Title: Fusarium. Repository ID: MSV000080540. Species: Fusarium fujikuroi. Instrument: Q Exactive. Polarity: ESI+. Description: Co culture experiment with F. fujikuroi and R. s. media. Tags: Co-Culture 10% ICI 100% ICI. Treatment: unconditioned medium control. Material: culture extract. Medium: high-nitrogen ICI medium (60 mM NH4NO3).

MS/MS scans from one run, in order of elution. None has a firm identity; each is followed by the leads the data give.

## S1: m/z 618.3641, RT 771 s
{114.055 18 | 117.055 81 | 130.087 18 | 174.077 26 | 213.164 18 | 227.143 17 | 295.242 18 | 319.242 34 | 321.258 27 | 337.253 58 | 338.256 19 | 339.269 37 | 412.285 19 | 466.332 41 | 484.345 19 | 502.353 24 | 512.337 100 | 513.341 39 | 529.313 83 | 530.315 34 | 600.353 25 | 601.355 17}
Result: Low-mass fragments fit 117.055 C5H9O3+, 114.055 C5H8NO2+.

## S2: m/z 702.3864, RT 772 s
{57.071 10 [C4H9+] | 69.071 10 [C5H9+] | 71.087 16 [C5H11+] | 81.071 13 [C6H9+] | 83.086 13 [C6H11+] | 84.082 100 [C5H10N+] | 85.102 9 [C6H13+] | 95.086 12 [C7H11+] | 109.101 9 [C8H13+] | 134.097 13 [C9H12N+] | 135.081 8 [C9H11O+] | 140.071 15 [C7H10NO2+] | 158.084 12 [C10H10N2+•] | 160.075 11 [C10H10NO+] | 313.274 44 | 339.290 25 [C21H39O3+] | 524.335 22 [C27H46N3O7+] | 525.337 14 | 612.350 42 | 613.354 41 [C37H47N3O5+•] | 614.362 17 [C37H48N3O5+ (loss of C2H4N2O2)] | 665.304 12}
Result: Ion formula probably C39H52N5O7+. Estimated probability 0.51.

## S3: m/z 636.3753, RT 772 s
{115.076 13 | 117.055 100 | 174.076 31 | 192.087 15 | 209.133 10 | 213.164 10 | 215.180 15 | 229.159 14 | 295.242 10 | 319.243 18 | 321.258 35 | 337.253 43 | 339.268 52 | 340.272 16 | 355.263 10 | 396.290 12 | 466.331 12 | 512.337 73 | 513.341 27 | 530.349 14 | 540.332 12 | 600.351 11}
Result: Low-mass fragments fit 117.055 C5H9O3+, 115.076 C6H11O2+.

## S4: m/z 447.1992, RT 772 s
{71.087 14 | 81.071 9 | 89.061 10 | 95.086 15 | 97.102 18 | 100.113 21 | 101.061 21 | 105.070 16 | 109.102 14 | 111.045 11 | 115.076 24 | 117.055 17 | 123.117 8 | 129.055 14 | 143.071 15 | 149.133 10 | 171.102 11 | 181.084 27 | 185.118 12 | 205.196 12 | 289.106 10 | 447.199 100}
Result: Low-mass fragments fit 149.133 C11H17+, 129.055 C6H9O3+, 123.117 C9H15+, 117.055 C5H9O3+, 111.045 C6H7O2+, 109.102 C8H13+, 105.070 C8H9+, 101.061 C5H9O2+, 100.113 C6H14N+, 97.102 C7H13+, 95.086 C7H11+, 89.061 C4H9O2+, 81.071 C6H9+, 71.087 C5H11+. Often a marker: 89.061 (polyethylene glycol unit); isomers are possible.

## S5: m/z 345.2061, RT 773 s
{55.055 11 [C4H7+] | 71.087 18 [C5H11+] | 73.066 26 [C4H9O+] | 83.050 100 [C5H7O+] | 87.045 12 [C4H7O2+] | 89.061 29 | 95.086 9 [C7H11+] | 101.060 14 [C5H9O2+] | 105.034 12 [C7H5O+] | 105.071 11 [C8H9+] | 111.045 18 [C6H7O2+] | 115.040 26 [C5H7O3+] | 115.076 70 [C6H11O2+] | 129.055 30 [C6H9O3+] | 133.086 20 | 143.071 50 | 169.101 11 [C13H13+] | 209.133 18 [C16H17+] | 237.128 14 | 255.139 24 [C17H19O2+ (loss of C4H10O2)] | 273.148 15 [C17H21O3+ (loss of C4H8O)] | 283.262 13}
Result: Ion formula probably C21H29O4+. Estimated probability 0.78.

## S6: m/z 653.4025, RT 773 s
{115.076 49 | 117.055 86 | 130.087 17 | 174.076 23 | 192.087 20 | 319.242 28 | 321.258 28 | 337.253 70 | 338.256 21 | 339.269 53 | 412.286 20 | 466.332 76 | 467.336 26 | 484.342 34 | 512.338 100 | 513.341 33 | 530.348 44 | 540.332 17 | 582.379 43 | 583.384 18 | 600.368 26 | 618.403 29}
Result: Low-mass fragments fit 130.087 C6H12NO2+, 117.055 C5H9O3+, 115.076 C6H11O2+.

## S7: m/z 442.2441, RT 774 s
{69.071 100 [C5H9+] | 71.087 29 [C5H11+] | 73.066 10 [C4H9O+] | 87.045 12 [C4H7O2+] | 91.055 9 [C7H7+] | 95.086 15 [C7H11+] | 100.113 61 | 101.060 11 [C5H9O2+] | 105.071 84 [C8H9+] | 107.050 51 [C7H7O+] | 109.102 10 [C8H13+] | 115.076 15 [C6H11O2+] | 117.055 9 [C5H9O3+] | 135.045 11 [C8H7O2+] | 145.050 9 [C6H9O4+] | 147.081 47 [C10H11O+] | 151.039 53 [C8H7O3+] | 153.055 11 [C8H9O3+] | 187.061 24 [C8H11O5+] | 221.118 65 [C13H17O3+] | 222.121 9 | 340.321 10}
Result: Ion formula probably C22H36NO8+. Estimated probability 0.68.

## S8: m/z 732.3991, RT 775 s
{57.071 9 [C4H9+] | 67.055 16 [C5H7+] | 69.071 25 [C5H9+] | 71.087 11 [C5H11+] | 81.071 23 [C6H9+] | 83.086 28 [C6H11+] | 84.082 41 | 93.071 9 [C7H9+] | 95.086 25 [C7H11+] | 97.066 10 [C6H9O+] | 97.102 21 [C7H13+] | 109.102 18 [C8H13+] | 111.117 11 [C8H15+] | 121.102 17 [C9H13+] | 135.117 16 [C10H15+] | 149.133 10 [C11H17+] | 294.316 17 [C20H40N+] | 339.290 100 [C21H39O3+] | 340.293 37 | 367.321 32 [C23H43O3+] | 368.324 11 | 392.292 18 [C24H40O4+•]}
Result: Ion formula probably C36H62NO12S+. Estimated probability 0.56.

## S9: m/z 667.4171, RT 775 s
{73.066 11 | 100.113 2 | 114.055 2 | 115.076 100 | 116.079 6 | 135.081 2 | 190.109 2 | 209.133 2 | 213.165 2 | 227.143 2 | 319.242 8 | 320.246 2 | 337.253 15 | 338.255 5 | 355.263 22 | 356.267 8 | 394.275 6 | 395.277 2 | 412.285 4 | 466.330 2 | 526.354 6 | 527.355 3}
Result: Low-mass fragments fit 115.076 C6H11O2+, 73.066 C4H9O+.

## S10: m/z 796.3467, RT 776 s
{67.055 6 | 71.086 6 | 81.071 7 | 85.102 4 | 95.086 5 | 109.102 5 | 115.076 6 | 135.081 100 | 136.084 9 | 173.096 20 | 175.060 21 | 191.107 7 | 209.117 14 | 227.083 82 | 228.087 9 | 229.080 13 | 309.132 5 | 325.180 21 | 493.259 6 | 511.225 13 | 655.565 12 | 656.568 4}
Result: Low-mass fragments fit 95.086 C7H11+, 81.071 C6H9+, 71.086 C5H11+, 67.055 C5H7+.

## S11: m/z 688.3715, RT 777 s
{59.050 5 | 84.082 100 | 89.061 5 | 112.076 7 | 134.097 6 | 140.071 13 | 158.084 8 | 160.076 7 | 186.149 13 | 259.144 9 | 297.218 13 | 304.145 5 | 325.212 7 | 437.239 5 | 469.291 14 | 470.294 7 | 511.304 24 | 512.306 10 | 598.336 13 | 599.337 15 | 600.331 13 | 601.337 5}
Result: Low-mass fragments fit 140.071 C7H10NO2+, 134.097 C9H12N+, 89.061 C4H9O2+, 84.082 C5H10N+. Often a marker: 84.082 (lysine or pipecolate immonium); isomers are possible.

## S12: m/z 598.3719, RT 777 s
{71.087 4 [C5H11+] | 73.066 3 [C4H9O+] | 89.060 7 | 95.086 3 [C7H11+] | 100.113 3 [C6H14N+] | 105.071 4 [C8H9+] | 115.076 4 [C6H11O2+] | 117.055 3 [C5H9O3+] | 131.071 4 [C6H11O3+] | 173.096 2 | 227.083 6 | 229.081 4 | 319.242 3 | 337.253 7 | 355.263 13 | 356.266 5 | 485.325 3 | 512.335 63 [C29H47NNaO5+ (loss of C4H6O2)] | 538.351 59 [C31H49NNaO5+ (loss of C2H4O2)] | 539.354 24 | 540.329 14 [C30H47NNaO6+ (loss of C3H6O)] | 598.372 100 [C33H53NNaO7+ (precursor)]}
Result: Ion formula probably C33H53NNaO7+. Estimated probability 0.56.

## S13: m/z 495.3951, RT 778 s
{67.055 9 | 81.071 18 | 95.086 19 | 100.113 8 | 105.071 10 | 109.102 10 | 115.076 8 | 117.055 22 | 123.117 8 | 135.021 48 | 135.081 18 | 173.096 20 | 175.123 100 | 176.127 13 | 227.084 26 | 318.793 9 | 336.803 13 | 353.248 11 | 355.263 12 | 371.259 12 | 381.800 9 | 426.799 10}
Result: Low-mass fragments fit 123.117 C9H15+, 117.055 C5H9O3+, 109.102 C8H13+, 105.071 C8H9+, 100.113 C6H14N+, 95.086 C7H11+, 81.071 C6H9+, 67.055 C5H7+.

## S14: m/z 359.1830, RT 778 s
{69.071 12 [C5H9+] | 71.086 12 [C5H11+] | 73.066 18 [C4H9O+] | 81.071 26 [C6H9+] | 95.086 29 [C7H11+] | 97.102 12 [C7H13+] | 101.060 15 [C5H9O2+] | 105.071 48 [C8H9+] | 107.086 12 [C8H11+] | 109.102 26 [C8H13+] | 115.076 53 [C6H11O2+] | 121.101 14 [C9H13+] | 129.055 14 [C6H9O3+] | 135.117 16 [C10H15+] | 143.071 23 | 147.117 11 [C11H15+] | 153.091 11 [C9H13O2+] | 163.148 12 [C12H19+] | 173.096 11 [C12H13O+] | 215.180 16 [C16H23+] | 357.278 41 | 359.183 100 [C19H28NaO5+ (precursor)]}
Result: Ion formula probably C19H28NaO5+. Estimated probability 0.72.

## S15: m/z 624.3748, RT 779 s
{71.086 4 | 89.061 5 [C4H9O2+] | 100.113 4 [C6H14N+] | 115.076 7 [C6H11O2+] | 117.055 4 | 129.055 7 [C6H9O3+] | 135.081 4 [C9H11O+] | 159.065 6 [C7H11O4+] | 209.133 4 | 227.084 4 | 227.143 5 [C16H19O+] | 245.153 5 [C16H21O2+] | 319.242 10 [C24H31+] | 335.237 5 [C24H31O+] | 337.253 16 [C24H33O+] | 338.256 5 | 353.248 5 [C24H33O2+] | 355.263 100 [C24H35O2+] | 356.267 25 | 357.271 4 | 412.282 4 | 482.361 5}
Result: Ion formula probably C33H54NO10+. Estimated probability 0.54.

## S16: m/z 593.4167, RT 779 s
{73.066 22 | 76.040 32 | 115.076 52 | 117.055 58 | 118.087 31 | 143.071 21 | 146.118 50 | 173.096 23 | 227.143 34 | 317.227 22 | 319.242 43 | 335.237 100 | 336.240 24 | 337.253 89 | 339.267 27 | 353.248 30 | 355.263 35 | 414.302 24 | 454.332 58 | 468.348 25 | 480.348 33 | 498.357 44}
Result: Low-mass fragments fit 118.087 C5H12NO2+, 117.055 C5H9O3+, 76.040 C2H6NO2+, 73.066 C4H9O+.

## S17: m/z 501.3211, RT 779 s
{81.071 26 [C6H9+] | 89.061 22 | 95.086 38 [C7H11+] | 100.113 78 | 101.060 33 [C5H9O2+] | 105.071 72 [C8H9+] | 107.086 25 [C8H11+] | 109.102 28 [C8H13+] | 115.076 31 [C6H11O2+] | 117.055 27 [C5H9O3+] | 121.102 21 [C9H13+] | 129.055 47 [C6H9O3+] | 145.101 21 [C11H13+] | 159.117 29 [C12H15+] | 161.133 21 [C12H17+] | 213.127 26 [C15H17O+] | 227.083 34 | 335.236 42 [C24H31O+] | 353.247 48 [C24H33O2+] | 355.264 100 [C24H35O2+] | 356.267 30 | 501.327 38 [C30H45O6+ (precursor)]}
Result: Ion formula probably C30H45O6+. Estimated probability 0.81.

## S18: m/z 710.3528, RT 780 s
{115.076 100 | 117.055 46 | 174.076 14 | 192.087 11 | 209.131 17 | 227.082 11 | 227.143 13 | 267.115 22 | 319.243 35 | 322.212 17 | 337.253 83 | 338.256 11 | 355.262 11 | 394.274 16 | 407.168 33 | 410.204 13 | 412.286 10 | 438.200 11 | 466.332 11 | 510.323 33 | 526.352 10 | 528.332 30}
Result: Low-mass fragments fit 117.055 C5H9O3+.

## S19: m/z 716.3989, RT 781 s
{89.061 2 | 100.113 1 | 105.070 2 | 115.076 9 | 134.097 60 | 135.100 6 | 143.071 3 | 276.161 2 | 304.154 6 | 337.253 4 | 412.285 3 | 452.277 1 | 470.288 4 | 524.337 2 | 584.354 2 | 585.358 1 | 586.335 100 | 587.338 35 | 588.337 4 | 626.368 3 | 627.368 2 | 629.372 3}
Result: Formula candidates: C39H58NO11+ (score 0.32, explains 93%). Low-mass fragments fit 134.097 C9H12N+.

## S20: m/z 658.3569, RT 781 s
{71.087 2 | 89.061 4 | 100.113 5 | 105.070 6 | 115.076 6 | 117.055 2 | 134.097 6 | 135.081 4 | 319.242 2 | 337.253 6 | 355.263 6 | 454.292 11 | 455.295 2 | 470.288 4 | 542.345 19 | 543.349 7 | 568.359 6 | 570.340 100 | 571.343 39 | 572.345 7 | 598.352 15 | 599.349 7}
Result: Low-mass fragments fit 134.097 C9H12N+, 115.076 C6H11O2+, 105.070 C8H9+.

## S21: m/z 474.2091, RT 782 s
{53.040 16 [C4H5+] | 89.061 38 | 95.086 26 [C7H11+] | 100.113 86 [C6H14N+] | 105.070 16 [C8H9+] | 109.029 100 [C6H5O2+] | 115.076 28 [C6H11O2+] | 117.055 20 [C5H9O3+] | 118.087 16 [C5H12NO2+] | 121.101 14 [C9H13+] | 123.081 14 [C8H11O+] | 123.118 19 [C9H15+] | 124.089 13 | 127.040 40 [C6H7O3+] | 133.086 25 | 143.071 15 | 151.112 15 [C10H15O+] | 153.055 54 [C8H9O3+] | 164.083 28 [C8H10N3O+] | 181.086 26 [C10H13O3+] | 339.269 16 | 376.259 57}
Result: Ion formula probably C24H29N5NaO4+. This spectrum alone may not be enough to confirm it. Estimated probability 0.55.
Candidates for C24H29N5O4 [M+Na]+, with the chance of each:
  Valeryl-4-hydroxyvalsartan, CC(O)CCC(=O)N(Cc1ccc(-c2ccccc2-c2nn[nH]n2)cc1)C(C(=O)O)C(C)C: 0.30
  something else: 0.70

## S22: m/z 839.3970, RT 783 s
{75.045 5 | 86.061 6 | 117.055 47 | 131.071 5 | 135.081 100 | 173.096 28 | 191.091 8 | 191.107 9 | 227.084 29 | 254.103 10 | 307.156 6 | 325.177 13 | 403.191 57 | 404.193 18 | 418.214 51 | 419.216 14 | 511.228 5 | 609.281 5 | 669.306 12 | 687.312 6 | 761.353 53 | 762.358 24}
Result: Neutral losses: C6H6 to 761.353. Low-mass fragments fit 117.055 C5H9O3+, 86.061 C4H8NO+, 75.045 C3H7O2+.
